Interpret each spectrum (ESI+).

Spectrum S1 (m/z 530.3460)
Strong [30-100%]	133.101 [C10H13+]	171.101 [C9H15O3+]
Medium [10-30%]	149.096 [C10H13O+]	153.091 [C9H13O2+]	189.112 [C9H17O4+]
Weak [0-10%]	91.054	109.064	111.080 [C7H11O+]	125.096	127.075 [C7H11O2+]	129.091	147.080	195.137	196.141	197.144	290.268 [C16H36NO3+]	486.414
Result: Likely formula C31H44O6 ([M+NH4]+, ion C31H48NO6+). Class: Benzene and substituted derivatives. tR 7.9 min.

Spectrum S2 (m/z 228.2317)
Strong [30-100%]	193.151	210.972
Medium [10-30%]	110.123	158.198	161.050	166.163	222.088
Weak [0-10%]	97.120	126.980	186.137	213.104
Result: Tentative composition C14H30NO+. Much of the strong signal is not assigned to this ion. tR 8.0 min.

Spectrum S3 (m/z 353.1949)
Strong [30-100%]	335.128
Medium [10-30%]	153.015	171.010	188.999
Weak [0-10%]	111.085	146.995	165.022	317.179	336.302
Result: The ion is C19H29O6+. This scan alone may not settle the call. Much of the strong signal is not assigned to this ion. tR 8.0 min.

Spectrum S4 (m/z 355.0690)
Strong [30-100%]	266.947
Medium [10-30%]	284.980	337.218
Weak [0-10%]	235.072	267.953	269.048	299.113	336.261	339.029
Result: Likely siloxane background ion. This scan alone may not settle the call. tR 8.1 min.

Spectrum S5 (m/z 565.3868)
Strong [30-100%]	355.190 [C22H27O4+]	373.200 [C22H29O5+]
Medium [10-30%]	235.096 [C13H15O4+]	291.158 [C17H23O4+]	339.194 [C22H27O3+]	357.205 [C22H29O4+]
Weak [0-10%]	219.101 [C13H15O3+]	283.132 [C18H19O3+]	289.143 [C17H21O4+]	299.163	301.143 [C18H21O4+]	307.153 [C17H23O5+]	315.159 [C19H23O4+]	405.241	409.237 [C26H33O4+]	411.252 [C26H35O4+]	423.252 [C27H35O4+]	427.247 [C26H35O5+]	429.263 [C26H37O5+]	441.263 [C27H37O5+]	479.315	497.327 [C31H45O5+ loss of C5H8]
Result: Tentative composition C36H53O5+. Class: Prenol lipids. tR 8.1 min.

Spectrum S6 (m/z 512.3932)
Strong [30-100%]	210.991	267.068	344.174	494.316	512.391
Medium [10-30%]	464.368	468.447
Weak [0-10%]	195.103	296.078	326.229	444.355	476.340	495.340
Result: Tentative composition C29H54NO6+. This scan alone may not settle the call. Much of the strong signal is not assigned to this ion. tR 8.1 min.

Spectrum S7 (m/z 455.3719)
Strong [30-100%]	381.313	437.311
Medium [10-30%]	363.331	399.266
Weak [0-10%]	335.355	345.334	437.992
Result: Tentative composition C27H51O5+. This scan alone may not settle the call. Much of the strong signal is not assigned to this ion. tR 8.2 min.

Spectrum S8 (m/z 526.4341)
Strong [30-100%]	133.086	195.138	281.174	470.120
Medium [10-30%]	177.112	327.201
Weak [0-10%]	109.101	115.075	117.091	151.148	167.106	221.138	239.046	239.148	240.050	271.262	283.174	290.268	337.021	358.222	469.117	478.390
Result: Small ions: 133.086 C6H13O3+, 117.091 C6H13O2+. Commonly read as 133.086 (polyethylene glycol unit), though other structures fit. tR 8.2 min.

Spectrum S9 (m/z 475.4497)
Strong [30-100%]	236.149	457.370	457.440 [C32H57O+ loss of H2O]	475.450 [C32H59O2+ precursor]
Medium [10-30%]	95.085 [C7H11+]	97.101 [C7H13+]	109.101 [C8H13+]	121.101 [C9H13+]	123.117 [C9H15+]	135.117 [C10H15+]	237.152	456.367
Weak [0-10%]	107.085 [C8H11+]	111.116 [C8H15+]	137.132 [C10H17+]	144.102	149.132 [C11H17+]	151.148 [C11H19+]	155.143 [C10H19O+]	163.148 [C12H19+]	169.159 [C11H21O+]	439.430 [C32H55+ loss of 2 H2O]
Result: Tentative composition C32H59O2+. tR 8.2 min.

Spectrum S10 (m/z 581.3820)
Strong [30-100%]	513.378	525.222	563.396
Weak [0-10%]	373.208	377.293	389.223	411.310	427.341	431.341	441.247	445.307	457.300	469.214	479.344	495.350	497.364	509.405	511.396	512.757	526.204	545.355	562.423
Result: Tentative composition C36H53O6+. This scan alone may not settle the call. Much of the strong signal is not assigned to this ion. tR 8.3 min.

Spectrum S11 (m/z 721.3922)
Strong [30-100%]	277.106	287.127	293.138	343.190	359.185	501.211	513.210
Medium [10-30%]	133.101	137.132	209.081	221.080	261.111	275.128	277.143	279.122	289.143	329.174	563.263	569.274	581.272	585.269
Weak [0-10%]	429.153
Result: Ranked ion formulas (unconfirmed): C42H57O10+, score 0.83. If right, neutral C42H56O10, [M+H]+. If C42H57O10+: fragments: 585.269 C32H41O10+, 581.272 C33H41O9+, 569.274 C32H41O9+, 563.263 C33H39O8+, 513.210 C28H33O9+, 501.211 C27H33O9+, 429.153 C23H25O8+, 359.185 C21H27O5+, 343.190 C21H27O4+, 329.174 C20H25O4+, 293.138 C16H21O5+, 289.143 C17H21O4+, 287.127 C17H19O4+, 279.122 C15H19O5+, 277.143 C16H21O4+, 277.106 C15H17O5+, 275.128 C16H19O4+, 261.111 C15H17O4+, 221.080 C12H13O4+, 209.081 C11H13O4+, 137.132 C10H17+, 133.101 C10H13+. tR 8.3 min.

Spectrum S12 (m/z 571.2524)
Strong [30-100%]	279.122 [C15H19O5+]	293.138 [C16H21O5+]	378.199 [C28H26O+•]
Medium [10-30%]	221.081 [C12H13O4+]	261.112 [C15H17O4+]	263.091 [C14H15O5+]	265.106 [C14H17O5+]	275.128 [C16H19O4+]	277.106 [C15H17O5+]	319.154 [C18H23O5+]	333.169 [C19H25O5+]	345.169 [C20H25O5+]	359.184 [C21H27O5+]	377.195 [C21H29O6+]	379.201	571.252 [C31H39O10+ precursor]
Weak [0-10%]	209.080 [C11H13O4+]	222.084	239.091 [C12H15O5+]	277.144	278.147	342.178
Result: Likely formula C31H38O10 ([M+H]+, ion C31H39O10+). tR 8.3 min.
Chance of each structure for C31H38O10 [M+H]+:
COc1c(C=O)c(OC)c2c(c1C=O)OC(c1c(OC)c(C=O)c(OC)c(C=O)c1OC)C(C(C)C)C2CC(C)C 14%
other 86%

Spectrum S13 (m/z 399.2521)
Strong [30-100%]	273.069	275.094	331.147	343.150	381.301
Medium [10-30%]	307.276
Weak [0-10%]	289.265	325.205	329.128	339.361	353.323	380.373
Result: The ion is C25H35O4+. This scan alone may not settle the call. Much of the strong signal is not assigned to this ion. tR 8.3 min.

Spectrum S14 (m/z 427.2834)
Strong [30-100%]	247.096 [C14H15O4+]	303.159 [C18H23O4+]
Medium [10-30%]	359.221 [C22H31O4+ loss of C5H8]	409.237	409.309
Weak [0-10%]	95.085	109.101	123.116	132.138	133.101 [C10H13+]	135.117	203.179	221.080	285.184 [C19H25O2+]	289.143 [C17H21O4+]	293.178	301.143 [C18H21O4+]	343.189	353.173	357.206 [C22H29O4+ loss of C5H10]	371.216	391.299
Result: Tentative composition C27H39O4+. tR 8.3 min.

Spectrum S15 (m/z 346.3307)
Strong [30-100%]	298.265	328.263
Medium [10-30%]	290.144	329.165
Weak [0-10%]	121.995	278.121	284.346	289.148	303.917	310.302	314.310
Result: Tentative composition C20H44NO3+. Much of the strong signal is not assigned to this ion. tR 8.4 min.

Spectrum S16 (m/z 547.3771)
Strong [30-100%]	355.190 [C22H27O4+]
Medium [10-30%]	235.096 [C13H15O4+]	273.112 [C16H17O4+]	283.133 [C18H19O3+]	289.143 [C17H21O4+]	291.159 [C17H23O4+]	337.180 [C22H25O3+]	339.195 [C22H27O3+]	411.252 [C26H35O4+]	423.253 [C27H35O4+]	547.383
Weak [0-10%]	133.101 [C10H13+]	177.054 [C10H9O3+]	217.086 [C13H13O3+]	233.081 [C13H13O4+]	257.117 [C16H17O3+]	287.128 [C17H19O4+]	299.127 [C18H19O4+]	341.174 [C21H25O4+]	343.190 [C21H27O4+]	409.236 [C26H33O4+]	479.316 [C31H43O4+ loss of C5H8]
Result: Tentative composition C36H51O4+. This ion alone may not settle the call. tR 8.4 min.

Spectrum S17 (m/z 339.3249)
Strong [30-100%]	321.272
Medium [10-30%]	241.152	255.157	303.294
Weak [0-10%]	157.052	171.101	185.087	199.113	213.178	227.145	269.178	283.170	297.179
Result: Tentative composition C22H43O2+. Much of the strong signal is not assigned to this ion. tR 8.4 min.

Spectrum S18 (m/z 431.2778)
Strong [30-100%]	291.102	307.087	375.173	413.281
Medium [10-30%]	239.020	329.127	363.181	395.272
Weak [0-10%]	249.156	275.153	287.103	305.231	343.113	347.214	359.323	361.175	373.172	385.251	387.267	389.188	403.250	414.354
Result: The ion is C26H39O5+. This scan alone may not settle the call. Much of the strong signal is not assigned to this ion. tR 8.4 min.

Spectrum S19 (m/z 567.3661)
Strong [30-100%]	293.138 [C16H21O5+]	355.189 [C22H27O4+]	357.198	363.179 [C20H27O6+]	373.200 [C22H29O5+]	374.203	375.179 [C21H27O6+]	499.302 [C30H43O6+ loss of C5H8]	567.364 [C35H51O6+ precursor]
Medium [10-30%]	135.117 [C10H15+]	275.128 [C16H19O4+]	277.142 [C16H21O4+]	287.127 [C17H19O4+]	291.123 [C16H19O5+]	345.169 [C20H25O5+]	356.192	411.252 [C26H35O4+]	413.228	443.238	481.289	495.310 [C31H43O5+ loss of C4H8O]	549.348
Result: Likely formula C35H50O6 ([M+H]+, ion C35H51O6+). tR 8.4 min.

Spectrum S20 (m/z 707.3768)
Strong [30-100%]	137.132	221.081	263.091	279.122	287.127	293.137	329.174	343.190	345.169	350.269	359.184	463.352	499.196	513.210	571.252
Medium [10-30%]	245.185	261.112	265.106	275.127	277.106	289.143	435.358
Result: Small ions: 137.132 C10H17+. tR 8.5 min.

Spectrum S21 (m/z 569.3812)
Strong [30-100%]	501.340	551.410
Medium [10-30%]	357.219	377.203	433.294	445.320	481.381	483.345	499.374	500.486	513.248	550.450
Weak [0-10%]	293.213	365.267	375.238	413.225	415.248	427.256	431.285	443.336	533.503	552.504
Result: The ion is C35H53O6+. This scan alone may not settle the call. Much of the strong signal is not assigned to this ion. tR 8.5 min.

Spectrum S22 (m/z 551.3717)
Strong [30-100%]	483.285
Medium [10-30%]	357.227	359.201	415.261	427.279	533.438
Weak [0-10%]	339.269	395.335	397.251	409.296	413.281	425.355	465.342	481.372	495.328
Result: Tentative composition C35H51O5+. This scan alone may not settle the call. Much of the strong signal is not assigned to this ion. tR 8.5 min.

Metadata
Source given for the study: soil microbial community
MS platform: LTQ Orbitrap Velos Pro
Sample metadata: material: arid grassland soil; time: 10 min after wet-up; method: LC-MS/MS positive mode, reversed-phase lipidomics; treatment: rewetting with water to 19% gravimetric water
Data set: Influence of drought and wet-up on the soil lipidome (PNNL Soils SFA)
